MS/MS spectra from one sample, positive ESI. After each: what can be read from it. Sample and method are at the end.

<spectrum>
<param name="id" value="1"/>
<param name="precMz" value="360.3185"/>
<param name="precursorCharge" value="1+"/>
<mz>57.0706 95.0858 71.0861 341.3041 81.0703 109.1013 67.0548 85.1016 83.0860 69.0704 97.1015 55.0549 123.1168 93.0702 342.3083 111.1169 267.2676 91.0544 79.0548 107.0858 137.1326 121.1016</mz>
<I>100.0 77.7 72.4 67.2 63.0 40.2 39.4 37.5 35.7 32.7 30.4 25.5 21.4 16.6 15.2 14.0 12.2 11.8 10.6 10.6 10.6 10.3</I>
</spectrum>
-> Tentatively the lipid MG 18:0 (C21H42O4, [M+H]+). What was isolated is the M+1 isotope of that ion. Confidence 0.61. Retention 11 s.

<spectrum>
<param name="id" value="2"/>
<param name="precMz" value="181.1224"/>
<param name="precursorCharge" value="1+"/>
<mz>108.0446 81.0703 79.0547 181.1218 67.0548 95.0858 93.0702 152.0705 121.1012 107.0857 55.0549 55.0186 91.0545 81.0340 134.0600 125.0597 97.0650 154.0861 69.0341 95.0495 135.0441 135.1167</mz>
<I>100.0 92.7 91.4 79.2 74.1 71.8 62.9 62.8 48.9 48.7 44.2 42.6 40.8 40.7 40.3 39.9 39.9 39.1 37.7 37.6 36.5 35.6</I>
<label>"" "C6H9+" "C6H7+" "C11H17O2+ precursor" "C5H7+" "C7H11+ loss of C4H6O2" "C7H9+ loss of C4H8O2" "" "C9H13+ loss of C2H4O2" "C8H11+ loss of C3H6O2" "C4H7+" "C3H3O+" "C7H7+ loss of C4H10O2" "C5H5O+" "" "C7H9O2+ loss of C4H8" "C6H9O+ loss of C5H8O" "" "C4H5O+" "C6H7O+ loss of C5H10O" "" "C10H15+ loss of CH2O2"</label>
</spectrum>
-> The ion is C11H17O2+. Confidence 1.00. Retention 11 s.

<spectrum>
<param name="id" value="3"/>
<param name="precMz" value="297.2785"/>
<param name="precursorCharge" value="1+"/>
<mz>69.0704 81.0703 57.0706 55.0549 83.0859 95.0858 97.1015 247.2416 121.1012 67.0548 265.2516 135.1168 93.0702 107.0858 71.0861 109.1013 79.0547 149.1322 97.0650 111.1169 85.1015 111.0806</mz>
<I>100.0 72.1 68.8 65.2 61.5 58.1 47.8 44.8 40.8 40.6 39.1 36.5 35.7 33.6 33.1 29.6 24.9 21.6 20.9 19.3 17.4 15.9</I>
<label>"C5H9+" "C6H9+" "C4H9+" "C4H7+" "C6H11+" "C7H11+" "C7H13+" "C18H31+ loss of CH6O2" "C9H13+" "C5H7+" "C18H33O+ loss of CH4O" "C10H15+" "C7H9+" "C8H11+" "C5H11+" "C8H13+" "C6H7+" "C11H17+" "C6H9O+" "C8H15+" "C6H13+" "C7H11O+"</label>
</spectrum>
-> Tentatively the lipid FA 18:1 methyl ester (C19H36O2, [M+H]+). Confidence 0.64. Retention 12 s.

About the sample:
Species: Mus musculus
MS platform: Q Exactive Plus
Strain: C3H/HeJ
Method: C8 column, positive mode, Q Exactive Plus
Material: liver
Time: 17 days after infection
Health: healthy
Treatment: uninfected, no treatment
Data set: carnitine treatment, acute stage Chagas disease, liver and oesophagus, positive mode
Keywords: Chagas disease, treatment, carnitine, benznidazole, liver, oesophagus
